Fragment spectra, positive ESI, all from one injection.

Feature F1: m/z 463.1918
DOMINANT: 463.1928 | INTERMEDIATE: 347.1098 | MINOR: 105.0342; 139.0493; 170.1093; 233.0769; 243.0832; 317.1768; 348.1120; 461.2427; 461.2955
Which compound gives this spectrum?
Tentative composition C22H32NaO9+. (p = 0.80). Elutes at 5.4 min.
Peaks:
- m/z 105.0342 C7H5O+
- m/z 233.0769 C11H14NaO4+
- m/z 317.1768 C19H25O4+ loss of C3H7NaO5
- m/z 347.1098 C16H20NaO7+ loss of C6H12O2
- m/z 463.1928 precursor

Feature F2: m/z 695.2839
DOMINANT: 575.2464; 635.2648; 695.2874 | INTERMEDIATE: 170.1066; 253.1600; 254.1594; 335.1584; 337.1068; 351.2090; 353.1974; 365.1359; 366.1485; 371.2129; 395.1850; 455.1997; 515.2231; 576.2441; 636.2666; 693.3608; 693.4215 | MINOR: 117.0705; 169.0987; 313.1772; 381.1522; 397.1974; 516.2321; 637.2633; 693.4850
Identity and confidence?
Tentative composition C32H48NaO15+. (p = 0.58). Elutes at 5.5 min.
Peaks:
- m/z 117.0705 C9H9+
- m/z 253.1600 C18H21O+
- m/z 335.1584 C20H24NaO3+
- m/z 455.1997 C24H32NaO7+
- m/z 515.2231 C26H36NaO9+ loss of C6H12O6
- m/z 635.2648 C30H44NaO13+ loss of C2H4O2
- m/z 695.2874 precursor

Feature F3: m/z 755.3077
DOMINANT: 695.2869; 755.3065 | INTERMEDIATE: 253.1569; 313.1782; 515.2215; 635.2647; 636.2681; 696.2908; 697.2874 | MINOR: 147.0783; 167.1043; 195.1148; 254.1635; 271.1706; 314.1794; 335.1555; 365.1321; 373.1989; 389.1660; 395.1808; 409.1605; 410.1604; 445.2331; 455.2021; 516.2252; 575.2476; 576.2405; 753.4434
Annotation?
Tentative composition C34H52NaO17+. (p = 0.67). Elutes at 5.5 min.
Peaks:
- m/z 445.2331 C18H37O12+
- m/z 455.2021 C24H32NaO7+
- m/z 515.2215 C26H36NaO9+
- m/z 575.2476 C28H40NaO11+ loss of C6H12O6
- m/z 695.2869 C32H48NaO15+ loss of C2H4O2
- m/z 755.3065 precursor

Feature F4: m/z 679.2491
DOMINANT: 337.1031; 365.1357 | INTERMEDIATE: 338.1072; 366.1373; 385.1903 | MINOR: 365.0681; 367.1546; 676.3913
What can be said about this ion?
Ranked ion formulas (unconfirmed): C29H43O18+ (score 0.12, explains 93%). Elutes at 5.5 min.

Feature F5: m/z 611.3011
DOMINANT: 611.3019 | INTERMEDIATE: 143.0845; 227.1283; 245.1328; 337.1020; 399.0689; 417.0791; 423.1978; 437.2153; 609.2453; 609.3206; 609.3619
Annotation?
Tentative composition C29H48NaO12+. Elutes at 5.6 min.
Peaks:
- m/z 227.1283 C12H19O4+
- m/z 611.3019 precursor

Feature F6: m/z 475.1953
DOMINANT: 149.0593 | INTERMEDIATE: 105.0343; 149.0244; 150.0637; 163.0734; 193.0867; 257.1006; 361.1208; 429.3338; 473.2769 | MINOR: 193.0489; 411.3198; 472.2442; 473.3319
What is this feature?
C25H31O9+; most likely C25H30O9 as [M+H]+. No structure assigned. Class: Benzene and substituted derivatives. Another ion of the same compound would help confirm this. (p = 0.86). Elutes at 5.7 min.
Peaks:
- m/z 105.0343 C7H5O+
- m/z 149.0244 C8H5O3+
- m/z 149.0593 C9H9O2+
- m/z 193.0489 C10H9O4+
- m/z 193.0867 C11H13O3+
- m/z 257.1006 C12H17O6+

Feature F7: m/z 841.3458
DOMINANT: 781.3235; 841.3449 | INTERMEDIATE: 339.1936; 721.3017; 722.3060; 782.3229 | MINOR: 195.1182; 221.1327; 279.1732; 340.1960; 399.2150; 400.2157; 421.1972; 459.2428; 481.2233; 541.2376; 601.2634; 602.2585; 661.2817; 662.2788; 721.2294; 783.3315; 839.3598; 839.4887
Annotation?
Neutral losses: C2H4O2 to 781.3235, C6H12O6 to 661.2817. Elutes at 5.7 min.

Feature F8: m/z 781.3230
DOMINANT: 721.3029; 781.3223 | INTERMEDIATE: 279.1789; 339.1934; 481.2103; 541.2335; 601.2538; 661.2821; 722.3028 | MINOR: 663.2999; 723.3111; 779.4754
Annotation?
C36H54NaO17+; most likely C36H54O17 as [M+Na]+. No structure assigned. (p = 0.84). Elutes at 5.7 min.
Peaks:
- m/z 279.1789 C13H27O6+
- m/z 721.3029 C34H50NaO15+ loss of C2H4O2
- m/z 781.3223 precursor

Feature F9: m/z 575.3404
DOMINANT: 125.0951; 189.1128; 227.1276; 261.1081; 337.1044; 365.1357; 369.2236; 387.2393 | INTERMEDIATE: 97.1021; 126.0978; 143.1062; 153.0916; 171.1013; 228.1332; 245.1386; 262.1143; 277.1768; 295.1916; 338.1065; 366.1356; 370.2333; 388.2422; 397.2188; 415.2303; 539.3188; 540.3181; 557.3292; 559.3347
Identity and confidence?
Tentative composition C29H51O11+. (p = 0.72). Elutes at 5.7 min.
Peaks:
- m/z 97.1021 C7H13+
- m/z 125.0951 C8H13O+
- m/z 143.1062 C8H15O2+
- m/z 153.0916 C9H13O2+
- m/z 171.1013 C9H15O3+
- m/z 189.1128 C9H17O4+
- m/z 227.1276 C12H19O4+
- m/z 245.1386 C12H21O5+
- m/z 277.1768 C17H25O3+
- m/z 295.1916 C17H27O4+
- m/z 369.2236 C20H33O6+
- m/z 387.2393 C20H35O7+ loss of C9H16O4
- m/z 397.2188 C21H33O7+ loss of C8H18O4
- m/z 415.2303 C21H35O8+ loss of C8H16O3
- m/z 539.3188 C29H47O9+ loss of 2 H2O
- m/z 557.3292 C29H49O10+ loss of H2O

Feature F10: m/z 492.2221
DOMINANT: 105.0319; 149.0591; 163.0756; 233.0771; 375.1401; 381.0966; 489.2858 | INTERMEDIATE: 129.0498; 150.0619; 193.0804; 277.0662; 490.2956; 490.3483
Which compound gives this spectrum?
Ion formula C25H34NO9+; adduct and structure open. Another ion of the same compound would help confirm this. Elutes at 5.7 min.

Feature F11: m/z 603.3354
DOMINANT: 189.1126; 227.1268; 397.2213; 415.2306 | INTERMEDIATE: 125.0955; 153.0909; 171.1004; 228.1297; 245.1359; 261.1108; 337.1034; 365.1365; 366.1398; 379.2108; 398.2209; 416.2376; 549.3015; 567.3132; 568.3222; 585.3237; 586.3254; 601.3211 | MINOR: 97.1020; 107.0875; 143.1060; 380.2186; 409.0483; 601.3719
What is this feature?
Tentative composition C30H51O12+. Another ion of the same compound would help confirm this. (p = 0.85). Elutes at 5.8 min.
Peaks:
- m/z 97.1020 C7H13+
- m/z 125.0955 C8H13O+
- m/z 153.0909 C9H13O2+
- m/z 171.1004 C9H15O3+
- m/z 189.1126 C9H17O4+
- m/z 227.1268 C12H19O4+
- m/z 245.1359 C12H21O5+
- m/z 261.1108 C15H17O4+
- m/z 379.2108 C21H31O6+
- m/z 397.2213 C21H33O7+
- m/z 415.2306 C21H35O8+ loss of C9H16O4
- m/z 549.3015 C30H45O9+ loss of 3 H2O
- m/z 567.3132 C30H47O10+ loss of 2 H2O
- m/z 585.3237 C30H49O11+ loss of H2O

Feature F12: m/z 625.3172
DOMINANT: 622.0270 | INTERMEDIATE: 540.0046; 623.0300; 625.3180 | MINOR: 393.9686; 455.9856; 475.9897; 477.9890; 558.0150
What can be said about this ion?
Tentative composition C30H50NaO12+. This scan alone may not settle the call. Some main peaks are unassigned, so the spectrum may be mixed. Elutes at 5.8 min.

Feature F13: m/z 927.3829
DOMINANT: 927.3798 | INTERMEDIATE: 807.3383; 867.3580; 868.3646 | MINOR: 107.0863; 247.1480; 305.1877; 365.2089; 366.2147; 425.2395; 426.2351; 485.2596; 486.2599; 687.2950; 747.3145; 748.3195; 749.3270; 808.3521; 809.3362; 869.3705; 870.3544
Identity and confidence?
Neutral losses: C2H4O2 to 867.3580, C6H12O6 to 747.3145. Elutes at 5.8 min.

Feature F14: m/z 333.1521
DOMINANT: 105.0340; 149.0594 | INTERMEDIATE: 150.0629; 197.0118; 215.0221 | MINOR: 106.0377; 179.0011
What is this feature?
[M+NH4]+ of C18H18O5, probably Diethylene glycol dibenzoate, O=C(OCCOCCOC(=O)c1ccccc1)c1ccccc1. What was isolated is the M+1 isotope of that ion. (p = 0.71). Elutes at 6.0 min.

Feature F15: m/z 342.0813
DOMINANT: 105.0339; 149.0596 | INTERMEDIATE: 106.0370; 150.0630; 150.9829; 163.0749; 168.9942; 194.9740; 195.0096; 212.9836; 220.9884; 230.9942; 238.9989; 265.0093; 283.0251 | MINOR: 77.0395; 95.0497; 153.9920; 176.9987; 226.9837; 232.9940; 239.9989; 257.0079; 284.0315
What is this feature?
Reads as calcium adduct ion (CaC17H19N2OCl+). (p = 0.55). Elutes at 6.0 min.

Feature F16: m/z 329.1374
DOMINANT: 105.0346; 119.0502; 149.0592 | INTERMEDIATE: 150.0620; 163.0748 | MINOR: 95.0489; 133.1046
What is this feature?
Tentatively 2-(2-benzoyloxyethoxy)ethyl 4-methylbenzoate, Cc1ccc(C(=O)OCCOCCOC(=O)c2ccccc2)cc1 (C19H20O5, [M+H]+). Class: Benzene and substituted derivatives. (p = 0.60). Elutes at 6.4 min.
Peaks:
- m/z 105.0346 C7H5O+
- m/z 119.0502 C8H7O+
- m/z 149.0592 C9H9O2+ loss of C10H12O3
- m/z 163.0748 C10H11O2+ loss of C9H10O3
Possible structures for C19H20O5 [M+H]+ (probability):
- 0.60 2-(2-benzoyloxyethoxy)ethyl 4-methylbenzoate, Cc1ccc(C(=O)OCCOCCOC(=O)c2ccccc2)cc1
- 0.40 other

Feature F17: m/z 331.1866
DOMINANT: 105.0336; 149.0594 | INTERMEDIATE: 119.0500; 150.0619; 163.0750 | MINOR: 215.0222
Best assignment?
Tentative composition C18H28NaO4+. This scan alone may not settle the call. (p = 0.65). Elutes at 6.4 min.
Peaks:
- m/z 105.0336 C7H5O+
- m/z 119.0500 C8H7O+
- m/z 149.0594 C9H9O2+ loss of C9H19NaO2
- m/z 163.0750 C10H11O2+ loss of C8H17NaO2
Possible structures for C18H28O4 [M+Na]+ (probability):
- 0.36 2-(2-heptoxyethoxy)ethyl benzoate, CCCCCCCOCCOCCOC(=O)c1ccccc1
- 0.64 other

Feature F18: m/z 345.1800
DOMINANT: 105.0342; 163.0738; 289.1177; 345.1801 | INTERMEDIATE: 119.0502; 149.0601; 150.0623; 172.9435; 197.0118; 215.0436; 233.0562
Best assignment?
C15H31NaO5P+; most likely C15H31O5P as [M+Na]+. No structure assigned. Class: Organic phosphonic acids and derivatives. This scan alone may not settle the call. (p = 0.72). Elutes at 6.4 min.
Peaks:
- m/z 105.0342 C7H5O+
- m/z 119.0502 C8H7O+
- m/z 149.0601 C9H9O2+ loss of C6H22NaO3P
- m/z 215.0436 C7H13NaO4P+ loss of C8H18O
- m/z 233.0562 C7H15NaO5P+ loss of C8H16
- m/z 289.1177 C11H23NaO5P+ loss of C4H8
- m/z 345.1801 precursor
Possible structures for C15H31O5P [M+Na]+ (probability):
- 0.33 butyl 3-dibutoxyphosphorylpropanoate, CCCCOC(=O)CCP(=O)(OCCCC)OCCCC
- 0.05 butyl 2-dibutoxyphosphorylpropanoate, CCCCOC(=O)C(C)P(=O)(OCCCC)OCCCC
- 0.62 other

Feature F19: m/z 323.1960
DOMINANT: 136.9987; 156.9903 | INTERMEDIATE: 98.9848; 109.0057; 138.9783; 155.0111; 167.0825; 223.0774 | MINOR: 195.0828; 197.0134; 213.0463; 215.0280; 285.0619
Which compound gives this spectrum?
C15H32O5P+; most likely C15H31O5P as [M+H]+. No structure assigned. Class: Organic phosphonic acids and derivatives. This scan alone may not settle the call. (p = 0.74). Elutes at 6.5 min.
Peaks:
- m/z 98.9848 H4O4P+
- m/z 109.0057 C2H6O3P+
- m/z 136.9987 C3H6O4P+ loss of C12H26O
- m/z 138.9783 C2H4O5P+ loss of C13H28
- m/z 167.0825 C6H16O3P+ loss of C9H16O2
Possible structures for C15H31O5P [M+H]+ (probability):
- 0.36 butyl 3-dibutoxyphosphorylpropanoate, CCCCOC(=O)CCP(=O)(OCCCC)OCCCC
- 0.64 other

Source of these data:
Sample origin: Homo sapiens
Instrument: maXis
Preparation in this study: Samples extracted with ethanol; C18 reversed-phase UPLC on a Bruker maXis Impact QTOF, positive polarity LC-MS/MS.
Method: C18 RP-UPLC maXis Impact positive mode
Clinical group: healthy late preterm infant
Material: skin swab
